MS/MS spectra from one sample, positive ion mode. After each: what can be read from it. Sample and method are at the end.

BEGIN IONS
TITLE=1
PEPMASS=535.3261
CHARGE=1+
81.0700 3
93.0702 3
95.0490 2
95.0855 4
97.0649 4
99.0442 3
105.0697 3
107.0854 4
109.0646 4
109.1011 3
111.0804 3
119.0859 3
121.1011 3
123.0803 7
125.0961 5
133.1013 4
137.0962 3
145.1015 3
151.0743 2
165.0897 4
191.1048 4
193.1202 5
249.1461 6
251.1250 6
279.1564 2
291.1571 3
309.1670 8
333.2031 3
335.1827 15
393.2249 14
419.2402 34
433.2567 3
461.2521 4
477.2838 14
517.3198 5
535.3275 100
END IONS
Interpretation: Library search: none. No confident formula. Small ions: 145.1015 C11H13+, 137.0962 C9H13O+, 133.1013 C10H13+, 125.0961 C8H13O+, 119.0859 C9H11+, 111.0804 C7H11O+, 109.1011 C8H13+, 109.0646 C7H9O+, 107.0854 C8H11+, 105.0697 C8H9+, 99.0442 C5H7O2+, 97.0649 C6H9O+, 95.0855 C7H11+, 95.0490 C6H7O+, 93.0702 C7H9+, 81.0700 C6H9+. tR 278 s.

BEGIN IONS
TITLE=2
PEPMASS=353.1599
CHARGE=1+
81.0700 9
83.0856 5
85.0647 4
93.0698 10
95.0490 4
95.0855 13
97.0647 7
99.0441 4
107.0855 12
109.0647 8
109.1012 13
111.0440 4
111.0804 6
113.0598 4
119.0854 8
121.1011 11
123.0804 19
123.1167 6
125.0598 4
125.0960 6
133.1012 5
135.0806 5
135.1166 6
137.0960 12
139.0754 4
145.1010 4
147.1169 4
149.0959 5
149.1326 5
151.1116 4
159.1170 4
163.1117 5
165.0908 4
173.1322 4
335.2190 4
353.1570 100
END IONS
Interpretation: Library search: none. Candidate ion formulas, none certain: C18H25O7+, score 0.88. Top candidate: [M+H]+ of C18H24O7. If C18H25O7+: main product ions: 173.1322 C13H17+, 165.0908 C10H13O2+, 163.1117 C11H15O+, 159.1170 C12H15+, 151.1116 C10H15O+, 149.1326 C11H17+, 149.0959 C10H13O+, 147.1169 C11H15+, 145.1010 C11H13+, 139.0754 C8H11O2+, 137.0960 C9H13O+, 135.1166 C10H15+, 135.0806 C9H11O+, 133.1012 C10H13+, 125.0960 C8H13O+, 125.0598 C7H9O2+, 123.1167 C9H15+, 119.0854 C9H11+, 113.0598 C6H9O2+, 111.0804 C7H11O+, 111.0440 C6H7O2+, 109.1012 C8H13+, 109.0647 C7H9O+, 107.0855 C8H11+, 99.0441 C5H7O2+, 97.0647 C6H9O+, 95.0855 C7H11+, 95.0490 C6H7O+, 93.0698 C7H9+, 85.0647 C5H9O+, 83.0856 C6H11+, 81.0700 C6H9+. tR 278 s.

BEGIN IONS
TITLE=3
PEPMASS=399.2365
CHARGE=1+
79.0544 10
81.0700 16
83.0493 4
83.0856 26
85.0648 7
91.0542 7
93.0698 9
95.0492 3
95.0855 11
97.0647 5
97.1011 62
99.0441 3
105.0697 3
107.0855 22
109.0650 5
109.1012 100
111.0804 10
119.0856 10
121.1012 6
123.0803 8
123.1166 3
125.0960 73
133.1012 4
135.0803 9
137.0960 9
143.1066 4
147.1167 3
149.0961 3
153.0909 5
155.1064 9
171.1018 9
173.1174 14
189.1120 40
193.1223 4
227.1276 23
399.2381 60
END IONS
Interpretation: C21H35O7+; most likely C21H34O7 as [M+H]+. No structure assigned. tR 278 s.
Peak assignments: m/z 399.2381 C21H35O7+ (precursor) | m/z 227.1276 C12H19O4+ loss of C9H16O3 | m/z 193.1223 C12H17O2+ | m/z 189.1120 C9H17O4+ | m/z 173.1174 C9H17O3+ | m/z 171.1018 C9H15O3+ | m/z 155.1064 C9H15O2+ | m/z 153.0909 C9H13O2+ | m/z 137.0960 C9H13O+ | m/z 135.0803 C9H11O+ | m/z 133.1012 C10H13+ | m/z 125.0960 C8H13O+ | m/z 119.0856 C9H11+ | m/z 111.0804 C7H11O+ | m/z 109.1012 C8H13+ | m/z 109.0650 C7H9O+ | m/z 107.0855 C8H11+ | m/z 97.1011 C7H13+ | m/z 97.0647 C6H9O+ | m/z 95.0855 C7H11+ | m/z 93.0698 C7H9+ | m/z 91.0542 C7H7+ | m/z 85.0648 C5H9O+ | m/z 83.0856 C6H11+ | m/z 81.0700 C6H9+ | m/z 79.0544 C6H7+

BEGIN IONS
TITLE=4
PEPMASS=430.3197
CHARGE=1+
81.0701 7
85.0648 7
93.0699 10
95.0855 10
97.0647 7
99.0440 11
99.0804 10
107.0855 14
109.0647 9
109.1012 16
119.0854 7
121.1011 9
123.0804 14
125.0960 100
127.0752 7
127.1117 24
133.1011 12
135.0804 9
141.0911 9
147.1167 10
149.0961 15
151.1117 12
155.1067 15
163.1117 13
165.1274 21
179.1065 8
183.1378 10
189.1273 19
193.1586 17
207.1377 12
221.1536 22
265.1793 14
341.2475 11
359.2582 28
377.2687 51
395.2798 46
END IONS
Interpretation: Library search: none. No confident formula. Small ions: 165.1274 C11H17O+, 163.1117 C11H15O+, 155.1067 C9H15O2+, 151.1117 C10H15O+, 149.0961 C10H13O+, 147.1167 C11H15+, 141.0911 C8H13O2+, 135.0804 C9H11O+, 133.1011 C10H13+, 127.1117 C8H15O+, 127.0752 C7H11O2+, 125.0960 C8H13O+, 119.0854 C9H11+, 109.1012 C8H13+, 109.0647 C7H9O+, 107.0855 C8H11+, 99.0804 C6H11O+, 99.0440 C5H7O2+, 97.0647 C6H9O+, 95.0855 C7H11+, 93.0699 C7H9+, 85.0648 C5H9O+, 81.0701 C6H9+. tR 279 s.

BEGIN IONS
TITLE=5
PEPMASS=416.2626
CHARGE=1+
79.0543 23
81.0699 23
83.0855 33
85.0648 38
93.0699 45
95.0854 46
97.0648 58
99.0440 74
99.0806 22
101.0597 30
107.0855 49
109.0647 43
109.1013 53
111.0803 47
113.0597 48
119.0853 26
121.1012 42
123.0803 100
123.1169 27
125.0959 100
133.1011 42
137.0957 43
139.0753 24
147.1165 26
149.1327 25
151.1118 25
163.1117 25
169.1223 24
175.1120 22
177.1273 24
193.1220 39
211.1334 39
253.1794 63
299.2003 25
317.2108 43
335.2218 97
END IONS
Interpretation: C21H38NO7+; most likely C21H34O7 as [M+NH4]+. No structure assigned. This scan alone may not settle the call. tR 280 s.
Peak assignments: m/z 335.2218 C20H31O4+ loss of CH7NO3 | m/z 317.2108 C20H29O3+ loss of CH9NO4 | m/z 299.2003 C20H27O2+ loss of CH11NO5 | m/z 253.1794 C15H25O3+ loss of C6H13NO4 | m/z 211.1334 C12H19O3+ | m/z 193.1220 C12H17O2+ | m/z 177.1273 C12H17O+ | m/z 175.1120 C12H15O+ | m/z 169.1223 C10H17O2+ | m/z 163.1117 C11H15O+ | m/z 151.1118 C10H15O+ | m/z 149.1327 C11H17+ | m/z 147.1165 C11H15+ | m/z 139.0753 C8H11O2+ | m/z 137.0957 C9H13O+ | m/z 133.1011 C10H13+ | m/z 125.0959 C8H13O+ | m/z 123.1169 C9H15+ | m/z 119.0853 C9H11+ | m/z 113.0597 C6H9O2+ | m/z 111.0803 C7H11O+ | m/z 109.1013 C8H13+ | m/z 109.0647 C7H9O+ | m/z 107.0855 C8H11+ | m/z 101.0597 C5H9O2+ | m/z 99.0806 C6H11O+ | m/z 99.0440 C5H7O2+ | m/z 97.0648 C6H9O+ | m/z 95.0854 C7H11+ | m/z 93.0699 C7H9+ | m/z 85.0648 C5H9O+ | m/z 83.0855 C6H11+ | m/z 81.0699 C6H9+ | m/z 79.0543 C6H7+

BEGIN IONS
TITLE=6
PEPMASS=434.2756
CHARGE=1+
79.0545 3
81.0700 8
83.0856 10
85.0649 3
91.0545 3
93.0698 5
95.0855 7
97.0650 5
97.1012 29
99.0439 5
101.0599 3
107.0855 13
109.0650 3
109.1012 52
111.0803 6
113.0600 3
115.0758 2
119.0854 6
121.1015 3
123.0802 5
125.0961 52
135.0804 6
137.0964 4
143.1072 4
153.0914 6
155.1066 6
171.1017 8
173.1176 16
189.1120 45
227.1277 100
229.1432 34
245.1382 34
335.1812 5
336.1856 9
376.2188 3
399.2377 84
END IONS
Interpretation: C21H40NO8+; most likely C21H36O8 as [M+NH4]+. No structure assigned. tR 280 s.
Peak assignments: m/z 399.2377 C21H35O7+ loss of H2O + NH3 | m/z 245.1382 C12H21O5+ loss of C9H19NO3 | m/z 229.1432 C12H21O4+ | m/z 227.1277 C12H19O4+ | m/z 189.1120 C9H17O4+ | m/z 173.1176 C9H17O3+ | m/z 171.1017 C9H15O3+ | m/z 155.1066 C9H15O2+ | m/z 153.0914 C9H13O2+ | m/z 137.0964 C9H13O+ | m/z 135.0804 C9H11O+ | m/z 125.0961 C8H13O+ | m/z 119.0854 C9H11+ | m/z 111.0803 C7H11O+ | m/z 109.1012 C8H13+ | m/z 107.0855 C8H11+ | m/z 99.0439 C5H7O2+ | m/z 97.1012 C7H13+ | m/z 97.0650 C6H9O+ | m/z 95.0855 C7H11+ | m/z 93.0698 C7H9+ | m/z 83.0856 C6H11+ | m/z 81.0700 C6H9+

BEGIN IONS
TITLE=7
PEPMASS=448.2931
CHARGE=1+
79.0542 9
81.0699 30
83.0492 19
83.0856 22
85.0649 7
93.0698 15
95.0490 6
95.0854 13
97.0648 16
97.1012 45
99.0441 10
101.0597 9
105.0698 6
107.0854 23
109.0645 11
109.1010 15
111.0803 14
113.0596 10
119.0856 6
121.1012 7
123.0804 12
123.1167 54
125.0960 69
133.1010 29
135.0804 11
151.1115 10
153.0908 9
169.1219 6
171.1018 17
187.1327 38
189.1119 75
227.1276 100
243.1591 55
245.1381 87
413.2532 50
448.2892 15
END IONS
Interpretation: Tentative composition C22H42NO8+. tR 281 s.
Peak assignments: m/z 448.2892 C22H42NO8+ (precursor) | m/z 413.2532 C22H37O7+ loss of H2O + NH3 | m/z 245.1381 C12H21O5+ | m/z 243.1591 C13H23O4+ | m/z 227.1276 C12H19O4+ | m/z 189.1119 C9H17O4+ | m/z 187.1327 C10H19O3+ | m/z 171.1018 C9H15O3+ | m/z 169.1219 C10H17O2+ | m/z 153.0908 C9H13O2+ | m/z 151.1115 C10H15O+ | m/z 135.0804 C9H11O+ | m/z 133.1010 C10H13+ | m/z 125.0960 C8H13O+ | m/z 123.1167 C9H15+ | m/z 119.0856 C9H11+ | m/z 113.0596 C6H9O2+ | m/z 111.0803 C7H11O+ | m/z 109.1010 C8H13+ | m/z 109.0645 C7H9O+ | m/z 107.0854 C8H11+ | m/z 105.0698 C8H9+ | m/z 101.0597 C5H9O2+ | m/z 99.0441 C5H7O2+ | m/z 97.1012 C7H13+ | m/z 97.0648 C6H9O+ | m/z 95.0854 C7H11+ | m/z 95.0490 C6H7O+ | m/z 93.0698 C7H9+ | m/z 85.0649 C5H9O+ | m/z 83.0856 C6H11+ | m/z 83.0492 C5H7O+ | m/z 81.0699 C6H9+ | m/z 79.0542 C6H7+

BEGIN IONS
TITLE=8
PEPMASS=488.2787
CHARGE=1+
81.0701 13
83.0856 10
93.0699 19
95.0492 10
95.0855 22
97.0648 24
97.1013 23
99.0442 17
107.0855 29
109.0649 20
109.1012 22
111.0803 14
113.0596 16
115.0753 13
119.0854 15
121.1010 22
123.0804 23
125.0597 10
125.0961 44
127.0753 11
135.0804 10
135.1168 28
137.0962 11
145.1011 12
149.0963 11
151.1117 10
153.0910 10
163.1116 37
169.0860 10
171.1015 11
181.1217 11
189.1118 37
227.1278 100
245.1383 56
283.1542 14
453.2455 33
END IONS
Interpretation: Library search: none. Candidate ion formulas, none certain: C23H42N3O6S+, score 0.43. Small ions: 171.1015 C9H15O3+, 163.1116 C11H15O+, 151.1117 C10H15O+, 149.0963 C10H13O+, 145.1011 C11H13+, 137.0962 C9H13O+, 135.1168 C10H15+, 135.0804 C9H11O+, 127.0753 C7H11O2+, 125.0961 C8H13O+, 125.0597 C7H9O2+, 119.0854 C9H11+, 115.0753 C6H11O2+, 113.0596 C6H9O2+, 111.0803 C7H11O+, 109.1012 C8H13+, 109.0649 C7H9O+, 107.0855 C8H11+, 99.0442 C5H7O2+, 97.1013 C7H13+, 97.0648 C6H9O+, 95.0855 C7H11+, 95.0492 C6H7O+, 93.0699 C7H9+, 83.0856 C6H11+, 81.0701 C6H9+. tR 282 s.

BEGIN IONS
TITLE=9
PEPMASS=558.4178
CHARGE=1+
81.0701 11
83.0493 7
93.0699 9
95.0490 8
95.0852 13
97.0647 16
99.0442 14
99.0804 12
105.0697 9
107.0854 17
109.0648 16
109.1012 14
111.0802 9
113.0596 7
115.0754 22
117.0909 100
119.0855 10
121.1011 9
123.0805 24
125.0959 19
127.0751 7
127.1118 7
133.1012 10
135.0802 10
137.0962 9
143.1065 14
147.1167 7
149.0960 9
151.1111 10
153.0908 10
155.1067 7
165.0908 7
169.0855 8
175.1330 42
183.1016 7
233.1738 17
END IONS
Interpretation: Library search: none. Candidate ion formulas, none certain: C31H60NO5S+, score 0.10. Small ions: 155.1067 C9H15O2+, 149.0960 C10H13O+, 147.1167 C11H15+, 143.1065 C8H15O2+, 137.0962 C9H13O+, 135.0802 C9H11O+, 133.1012 C10H13+, 127.1118 C8H15O+, 127.0751 C7H11O2+, 125.0959 C8H13O+, 119.0855 C9H11+, 117.0909 C6H13O2+, 115.0754 C6H11O2+, 113.0596 C6H9O2+, 111.0802 C7H11O+, 109.1012 C8H13+, 109.0648 C7H9O+, 107.0854 C8H11+, 105.0697 C8H9+, 99.0804 C6H11O+, 99.0442 C5H7O2+, 97.0647 C6H9O+, 95.0852 C7H11+, 95.0490 C6H7O+, 93.0699 C7H9+, 83.0493 C5H7O+, 81.0701 C6H9+. tR 282 s.

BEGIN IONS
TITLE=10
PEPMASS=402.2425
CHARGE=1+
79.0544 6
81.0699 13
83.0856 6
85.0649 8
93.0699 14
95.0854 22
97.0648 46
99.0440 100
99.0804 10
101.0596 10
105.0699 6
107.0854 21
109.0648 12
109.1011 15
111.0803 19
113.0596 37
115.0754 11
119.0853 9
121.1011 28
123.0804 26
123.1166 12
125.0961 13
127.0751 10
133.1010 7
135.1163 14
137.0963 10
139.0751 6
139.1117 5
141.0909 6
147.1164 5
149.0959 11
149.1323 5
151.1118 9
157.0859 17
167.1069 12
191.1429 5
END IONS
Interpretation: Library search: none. Candidate ion formulas, none certain: C27H32NO2+, score 0.73; C19H36N3O4S+, score 0.27. If C27H32NO2+: assigned ions: 191.1429 C13H19O+, 167.1069 C10H15O2+, 151.1118 C10H15O+, 149.1323 C11H17+, 149.0959 C10H13O+, 147.1164 C11H15+, 141.0909 C8H13O2+, 139.1117 C9H15O+, 139.0751 C8H11O2+, 137.0963 C9H13O+, 135.1163 C10H15+, 133.1010 C10H13+, 127.0751 C7H11O2+, 125.0961 C8H13O+, 123.1166 C9H15+, 119.0853 C9H11+, 115.0754 C6H11O2+, 113.0596 C6H9O2+, 111.0803 C7H11O+, 109.1011 C8H13+, 109.0648 C7H9O+, 107.0854 C8H11+, 105.0699 C8H9+, 101.0596 C5H9O2+, 99.0804 C6H11O+, 99.0440 C5H7O2+, 97.0648 C6H9O+, 95.0854 C7H11+, 93.0699 C7H9+, 85.0649 C5H9O+, 83.0856 C6H11+, 81.0699 C6H9+, 79.0544 C6H7+. tR 283 s.

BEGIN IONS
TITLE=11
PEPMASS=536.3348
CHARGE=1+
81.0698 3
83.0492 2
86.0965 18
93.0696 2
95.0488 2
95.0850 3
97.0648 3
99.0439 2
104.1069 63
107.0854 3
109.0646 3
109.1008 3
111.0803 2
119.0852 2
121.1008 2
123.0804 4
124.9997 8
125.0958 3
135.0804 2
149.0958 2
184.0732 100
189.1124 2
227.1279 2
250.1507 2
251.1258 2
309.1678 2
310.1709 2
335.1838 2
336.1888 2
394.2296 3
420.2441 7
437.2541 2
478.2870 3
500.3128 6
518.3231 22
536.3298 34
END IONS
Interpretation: Tentatively the lipid LPC 18:2;O (C26H50NO8P, [M+H]+). tR 283 s.
Peak assignments: m/z 536.3298 C26H51NO8P+ (precursor) | m/z 518.3231 C26H49NO7P+ loss of H2O | m/z 500.3128 C26H47NO6P+ loss of 2 H2O | m/z 184.0732 C5H15NO4P+ | m/z 124.9997 C2H6O4P+ | m/z 104.1069 C5H14NO+ | m/z 86.0965 C5H12N+

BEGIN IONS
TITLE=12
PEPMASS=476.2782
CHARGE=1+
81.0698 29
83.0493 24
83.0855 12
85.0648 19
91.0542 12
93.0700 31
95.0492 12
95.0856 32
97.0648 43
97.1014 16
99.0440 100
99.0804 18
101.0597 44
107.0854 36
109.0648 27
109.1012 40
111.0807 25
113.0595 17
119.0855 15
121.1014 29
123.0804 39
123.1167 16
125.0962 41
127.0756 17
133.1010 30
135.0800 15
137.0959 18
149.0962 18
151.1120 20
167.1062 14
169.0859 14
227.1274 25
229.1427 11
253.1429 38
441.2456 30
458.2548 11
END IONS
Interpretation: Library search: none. Candidate ion formulas, none certain: C23H43NO7P+, score 0.32; C30H38NO4+, score 0.18. Small ions: 151.1120 C10H15O+, 149.0962 C10H13O+, 137.0959 C9H13O+, 135.0800 C9H11O+, 133.1010 C10H13+, 127.0756 C7H11O2+, 125.0962 C8H13O+, 123.1167 C9H15+, 119.0855 C9H11+, 113.0595 C6H9O2+, 111.0807 C7H11O+, 109.1012 C8H13+, 109.0648 C7H9O+, 107.0854 C8H11+, 101.0597 C5H9O2+, 99.0804 C6H11O+, 99.0440 C5H7O2+, 97.1014 C7H13+, 97.0648 C6H9O+, 95.0856 C7H11+, 95.0492 C6H7O+, 93.0700 C7H9+, 91.0542 C7H7+, 85.0648 C5H9O+, 83.0855 C6H11+, 83.0493 C5H7O+, 81.0698 C6H9+. tR 284 s.

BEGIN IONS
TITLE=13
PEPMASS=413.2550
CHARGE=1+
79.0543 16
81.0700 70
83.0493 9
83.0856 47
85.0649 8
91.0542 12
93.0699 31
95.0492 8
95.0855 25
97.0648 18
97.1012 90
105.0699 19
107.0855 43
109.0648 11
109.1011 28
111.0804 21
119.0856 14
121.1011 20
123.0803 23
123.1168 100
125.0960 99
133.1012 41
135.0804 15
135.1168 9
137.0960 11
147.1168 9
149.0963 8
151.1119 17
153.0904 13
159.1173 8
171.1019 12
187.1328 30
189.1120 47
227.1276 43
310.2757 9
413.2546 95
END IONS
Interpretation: Tentative composition C22H37O7+. tR 285 s.
Peak assignments: m/z 413.2546 C22H37O7+ (precursor) | m/z 227.1276 C12H19O4+ loss of C10H18O3 | m/z 189.1120 C9H17O4+ | m/z 187.1328 C10H19O3+ | m/z 171.1019 C9H15O3+ | m/z 159.1173 C12H15+ | m/z 153.0904 C9H13O2+ | m/z 151.1119 C10H15O+ | m/z 149.0963 C10H13O+ | m/z 147.1168 C11H15+ | m/z 137.0960 C9H13O+ | m/z 135.1168 C10H15+ | m/z 135.0804 C9H11O+ | m/z 133.1012 C10H13+ | m/z 125.0960 C8H13O+ | m/z 123.1168 C9H15+ | m/z 119.0856 C9H11+ | m/z 111.0804 C7H11O+ | m/z 109.1011 C8H13+ | m/z 109.0648 C7H9O+ | m/z 107.0855 C8H11+ | m/z 105.0699 C8H9+ | m/z 97.1012 C7H13+ | m/z 97.0648 C6H9O+ | m/z 95.0855 C7H11+ | m/z 95.0492 C6H7O+ | m/z 93.0699 C7H9+ | m/z 91.0542 C7H7+ | m/z 85.0649 C5H9O+ | m/z 83.0856 C6H11+ | m/z 83.0493 C5H7O+ | m/z 81.0700 C6H9+ | m/z 79.0543 C6H7+

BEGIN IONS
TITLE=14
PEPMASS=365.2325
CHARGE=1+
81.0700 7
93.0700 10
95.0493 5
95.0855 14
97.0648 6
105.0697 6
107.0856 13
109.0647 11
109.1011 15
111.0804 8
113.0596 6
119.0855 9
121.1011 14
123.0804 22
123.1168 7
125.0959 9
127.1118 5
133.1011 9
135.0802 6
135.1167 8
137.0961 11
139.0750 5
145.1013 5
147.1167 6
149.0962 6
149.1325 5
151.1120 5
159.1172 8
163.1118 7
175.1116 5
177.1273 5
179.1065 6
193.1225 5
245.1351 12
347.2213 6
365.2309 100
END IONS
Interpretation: Tentative composition C21H33O5+. This scan alone may not settle the call. tR 286 s.
Peak assignments: m/z 365.2309 C21H33O5+ (precursor) | m/z 347.2213 C21H31O4+ loss of H2O | m/z 193.1225 C12H17O2+ loss of C9H16O3 | m/z 179.1065 C11H15O2+ loss of C10H18O3 | m/z 177.1273 C12H17O+ loss of C9H16O4 | m/z 175.1116 C12H15O+ loss of C9H18O4 | m/z 163.1118 C11H15O+ | m/z 159.1172 C12H15+ | m/z 151.1120 C10H15O+ | m/z 149.1325 C11H17+ | m/z 149.0962 C10H13O+ | m/z 147.1167 C11H15+ | m/z 145.1013 C11H13+ | m/z 139.0750 C8H11O2+ | m/z 137.0961 C9H13O+ | m/z 135.1167 C10H15+ | m/z 135.0802 C9H11O+ | m/z 133.1011 C10H13+ | m/z 127.1118 C8H15O+ | m/z 125.0959 C8H13O+ | m/z 123.1168 C9H15+ | m/z 119.0855 C9H11+ | m/z 113.0596 C6H9O2+ | m/z 111.0804 C7H11O+ | m/z 109.1011 C8H13+ | m/z 109.0647 C7H9O+ | m/z 107.0856 C8H11+ | m/z 105.0697 C8H9+ | m/z 97.0648 C6H9O+ | m/z 95.0855 C7H11+ | m/z 95.0493 C6H7O+ | m/z 93.0700 C7H9+ | m/z 81.0700 C6H9+

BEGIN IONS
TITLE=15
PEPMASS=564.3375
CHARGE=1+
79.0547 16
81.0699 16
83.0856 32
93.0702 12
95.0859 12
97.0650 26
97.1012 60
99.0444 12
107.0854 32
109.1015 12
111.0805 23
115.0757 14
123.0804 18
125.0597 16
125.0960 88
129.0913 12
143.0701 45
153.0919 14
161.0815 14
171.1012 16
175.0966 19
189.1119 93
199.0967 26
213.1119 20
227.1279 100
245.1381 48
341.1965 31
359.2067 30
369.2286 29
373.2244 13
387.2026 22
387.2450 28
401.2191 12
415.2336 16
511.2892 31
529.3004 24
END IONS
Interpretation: Tentative composition C27H50NO11+. tR 286 s.
Peak assignments: m/z 529.3004 C27H45O10+ loss of H2O + NH3 | m/z 511.2892 C27H43O9+ loss of 2 H2O + NH3 | m/z 415.2336 C21H35O8+ loss of C6H15NO3 | m/z 387.2026 C19H31O8+ loss of C8H19NO3 | m/z 359.2067 C18H31O7+ | m/z 341.1965 C18H29O6+ | m/z 245.1381 C12H21O5+ | m/z 227.1279 C12H19O4+ | m/z 213.1119 C11H17O4+ | m/z 199.0967 C10H15O4+ | m/z 189.1119 C9H17O4+ | m/z 175.0966 C8H15O4+ | m/z 171.1012 C9H15O3+ | m/z 161.0815 C7H13O4+ | m/z 153.0919 C9H13O2+ | m/z 143.0701 C7H11O3+ | m/z 129.0913 C7H13O2+ | m/z 125.0960 C8H13O+ | m/z 125.0597 C7H9O2+ | m/z 115.0757 C6H11O2+ | m/z 111.0805 C7H11O+ | m/z 109.1015 C8H13+ | m/z 107.0854 C8H11+ | m/z 99.0444 C5H7O2+ | m/z 97.1012 C7H13+ | m/z 97.0650 C6H9O+ | m/z 95.0859 C7H11+ | m/z 93.0702 C7H9+ | m/z 83.0856 C6H11+ | m/z 81.0699 C6H9+ | m/z 79.0547 C6H7+

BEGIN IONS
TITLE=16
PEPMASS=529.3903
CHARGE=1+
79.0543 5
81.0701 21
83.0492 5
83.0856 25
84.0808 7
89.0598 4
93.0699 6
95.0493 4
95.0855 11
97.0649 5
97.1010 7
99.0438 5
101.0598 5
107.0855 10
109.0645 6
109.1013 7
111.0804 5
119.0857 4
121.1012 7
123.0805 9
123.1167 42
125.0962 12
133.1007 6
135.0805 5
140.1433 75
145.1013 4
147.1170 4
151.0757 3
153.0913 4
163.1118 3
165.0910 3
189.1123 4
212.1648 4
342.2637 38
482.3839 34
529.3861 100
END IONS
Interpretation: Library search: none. No confident formula. Small ions: 153.0913 C9H13O2+, 147.1170 C11H15+, 140.1433 C9H18N+, 135.0805 C9H11O+, 133.1007 C10H13+, 125.0962 C8H13O+, 123.1167 C9H15+, 119.0857 C9H11+, 111.0804 C7H11O+, 109.1013 C8H13+, 109.0645 C7H9O+, 107.0855 C8H11+, 101.0598 C5H9O2+, 99.0438 C5H7O2+, 97.1010 C7H13+, 97.0649 C6H9O+, 95.0855 C7H11+, 93.0699 C7H9+, 84.0808 C5H10N+, 83.0856 C6H11+, 83.0492 C5H7O+, 81.0701 C6H9+, 79.0543 C6H7+. tR 287 s.

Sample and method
Organism listed for the study: Homo sapiens
Acquired on: Q Exactive
Preparation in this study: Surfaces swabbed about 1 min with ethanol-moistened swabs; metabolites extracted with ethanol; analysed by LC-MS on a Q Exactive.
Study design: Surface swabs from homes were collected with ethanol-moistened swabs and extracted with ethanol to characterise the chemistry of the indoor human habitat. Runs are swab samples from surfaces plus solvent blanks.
Material: surface swab
Extract: ethanol
Setting: house
Study: Homechem LCMS data
